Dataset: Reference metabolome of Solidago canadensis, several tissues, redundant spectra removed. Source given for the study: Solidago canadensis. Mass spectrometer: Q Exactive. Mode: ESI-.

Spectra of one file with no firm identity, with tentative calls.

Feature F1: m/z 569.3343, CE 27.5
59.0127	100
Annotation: Candidate ion formulas, none certain: C31H45N4O6- (86% of fragment height).

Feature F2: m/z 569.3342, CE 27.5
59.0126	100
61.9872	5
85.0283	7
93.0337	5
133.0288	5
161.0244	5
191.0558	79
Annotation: Candidate ion formulas, none certain: C31H45N4O6- (86% of fragment height).

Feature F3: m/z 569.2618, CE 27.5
59.0127	24
71.0127	5
109.0286	12
191.0559	5	C7H11O6-
303.1972	38	C19H27O3-
329.1766	8	C20H25O4-
347.1871	100	C20H27O5-
348.1906	12
Annotation: Best ion formula, uncertain: C28H41O12-.

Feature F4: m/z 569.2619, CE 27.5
59.0127	21
71.0127	5
85.0284	5
113.0236	6
217.1597	27	C15H21O-
259.1341	6	C16H19O3-
303.1972	24	C19H27O3-
327.1970	6	C21H27O3-
329.1768	5	C20H25O4-
347.1870	100	C20H27O5-
348.1908	11
361.2028	5	C21H29O5-
371.1871	35	C22H27O5- (loss of C6H14O7)
372.1909	4
389.1978	17	C22H29O6- (loss of C6H12O6)
Annotation: Best ion formula, uncertain: C28H41O12-.

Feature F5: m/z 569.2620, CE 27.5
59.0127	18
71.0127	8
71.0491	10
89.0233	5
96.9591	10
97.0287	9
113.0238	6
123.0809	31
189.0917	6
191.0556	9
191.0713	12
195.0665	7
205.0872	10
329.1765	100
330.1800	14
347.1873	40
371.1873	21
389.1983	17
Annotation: Candidate ion formulas, none certain: C29H37N4O8- (96% of fragment height). Mass differences fit C6H12O6 to 389.1983.

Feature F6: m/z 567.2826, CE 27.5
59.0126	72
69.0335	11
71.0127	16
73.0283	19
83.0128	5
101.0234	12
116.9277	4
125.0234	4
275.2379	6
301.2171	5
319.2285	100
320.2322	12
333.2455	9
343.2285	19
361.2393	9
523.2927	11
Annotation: Likely formula C29H44O11 ([M-H]-, ion C29H43O11-).

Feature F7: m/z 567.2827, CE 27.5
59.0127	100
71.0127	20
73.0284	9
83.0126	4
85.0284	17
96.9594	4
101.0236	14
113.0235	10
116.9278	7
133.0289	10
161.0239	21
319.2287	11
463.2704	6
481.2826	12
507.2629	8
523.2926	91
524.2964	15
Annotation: Likely formula C29H44O11 ([M-H]-, ion C29H43O11-).

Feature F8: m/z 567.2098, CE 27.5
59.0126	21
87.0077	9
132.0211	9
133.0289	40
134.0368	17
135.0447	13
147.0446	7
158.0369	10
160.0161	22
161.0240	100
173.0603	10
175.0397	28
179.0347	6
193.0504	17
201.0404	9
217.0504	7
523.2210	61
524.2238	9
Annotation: Candidate ion formulas, none certain: C28H31N4O9- (96% of fragment height). Mass differences fit CO2 to 523.2210.

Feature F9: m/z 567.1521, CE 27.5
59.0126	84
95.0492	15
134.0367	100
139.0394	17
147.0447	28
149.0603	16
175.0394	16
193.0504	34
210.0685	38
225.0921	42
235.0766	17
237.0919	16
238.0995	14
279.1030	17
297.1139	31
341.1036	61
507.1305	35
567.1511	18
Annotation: Candidate ion formulas, none certain: C30H23N4O8- (100% of fragment height).

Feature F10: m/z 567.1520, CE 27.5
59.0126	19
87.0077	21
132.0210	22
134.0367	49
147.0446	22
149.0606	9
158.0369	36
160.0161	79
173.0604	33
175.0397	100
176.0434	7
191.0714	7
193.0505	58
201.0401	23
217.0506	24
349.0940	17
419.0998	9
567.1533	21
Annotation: Candidate ion formulas, none certain: C30H23N4O8- (97% of fragment height).

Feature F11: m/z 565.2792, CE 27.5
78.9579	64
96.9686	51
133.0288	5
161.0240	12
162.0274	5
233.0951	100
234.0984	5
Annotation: Likely formula C26H47O11P ([M-H]-, ion C26H46O11P-).

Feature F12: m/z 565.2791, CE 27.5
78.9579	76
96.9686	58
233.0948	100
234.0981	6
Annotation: Likely formula C26H47O11P ([M-H]-, ion C26H46O11P-).

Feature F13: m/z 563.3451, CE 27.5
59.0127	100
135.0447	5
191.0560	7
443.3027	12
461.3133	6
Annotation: Candidate ion formulas, none certain: C29H47N4O7- (82% of fragment height).

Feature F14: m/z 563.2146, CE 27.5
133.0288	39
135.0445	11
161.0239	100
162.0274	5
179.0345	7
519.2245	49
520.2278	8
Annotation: Candidate ion formulas, none certain: C29H31N4O8- (85% of fragment height). Mass differences fit CO2 to 519.2245.

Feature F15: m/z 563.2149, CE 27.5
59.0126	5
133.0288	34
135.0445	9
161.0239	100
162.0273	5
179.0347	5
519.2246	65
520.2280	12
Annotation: Candidate ion formulas, none certain: C29H31N4O8- (82% of fragment height).

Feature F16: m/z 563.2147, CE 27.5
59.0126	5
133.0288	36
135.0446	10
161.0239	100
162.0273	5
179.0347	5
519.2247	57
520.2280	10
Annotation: Candidate ion formulas, none certain: C29H31N4O8- (82% of fragment height). Mass differences fit CO2 to 519.2247.

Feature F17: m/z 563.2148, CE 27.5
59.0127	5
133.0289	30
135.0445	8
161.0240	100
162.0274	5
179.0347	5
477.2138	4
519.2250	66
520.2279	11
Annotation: Candidate ion formulas, none certain: C29H31N4O8- (88% of fragment height). Mass differences fit CO2 to 519.2250.

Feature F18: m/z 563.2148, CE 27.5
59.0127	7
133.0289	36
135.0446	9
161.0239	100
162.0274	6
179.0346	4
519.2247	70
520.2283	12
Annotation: Candidate ion formulas, none certain: C29H31N4O8- (84% of fragment height). Mass differences fit CO2 to 519.2247.

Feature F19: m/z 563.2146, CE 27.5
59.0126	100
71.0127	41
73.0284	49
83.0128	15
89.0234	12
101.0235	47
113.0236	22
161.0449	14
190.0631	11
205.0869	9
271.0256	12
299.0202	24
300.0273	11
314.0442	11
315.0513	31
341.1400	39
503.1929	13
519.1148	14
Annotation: Candidate ion formulas, none certain: C29H31N4O8- (96% of fragment height).

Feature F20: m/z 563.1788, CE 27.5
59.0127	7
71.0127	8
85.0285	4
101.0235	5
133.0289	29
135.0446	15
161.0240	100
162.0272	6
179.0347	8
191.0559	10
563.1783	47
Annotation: Candidate ion formulas, none certain: C28H27N4O9- (83% of fragment height).

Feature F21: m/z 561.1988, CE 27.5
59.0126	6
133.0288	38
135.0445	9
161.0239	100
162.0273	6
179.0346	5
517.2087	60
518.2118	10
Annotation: Mass differences fit CO2 to 517.2087.

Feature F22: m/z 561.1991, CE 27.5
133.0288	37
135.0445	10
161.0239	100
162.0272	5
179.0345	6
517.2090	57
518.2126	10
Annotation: Candidate ion formulas, none certain: C29H29N4O8- (84% of fragment height). Mass differences fit CO2 to 517.2090.

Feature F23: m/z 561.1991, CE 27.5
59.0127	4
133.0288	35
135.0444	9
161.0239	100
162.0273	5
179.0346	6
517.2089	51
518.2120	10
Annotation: Candidate ion formulas, none certain: C29H29N4O8- (82% of fragment height). Mass differences fit CO2 to 517.2089.

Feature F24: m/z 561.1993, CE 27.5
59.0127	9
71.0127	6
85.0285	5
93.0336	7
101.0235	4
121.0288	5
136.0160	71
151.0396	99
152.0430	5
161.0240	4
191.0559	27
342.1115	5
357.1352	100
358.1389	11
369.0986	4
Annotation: Candidate ion formulas, none certain: C29H29N4O8- (97% of fragment height).

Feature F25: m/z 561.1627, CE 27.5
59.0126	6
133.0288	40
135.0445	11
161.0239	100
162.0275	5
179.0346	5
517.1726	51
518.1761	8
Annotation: Candidate ion formulas, none certain: C28H25N4O9- (83% of fragment height). Mass differences fit CO2 to 517.1726.
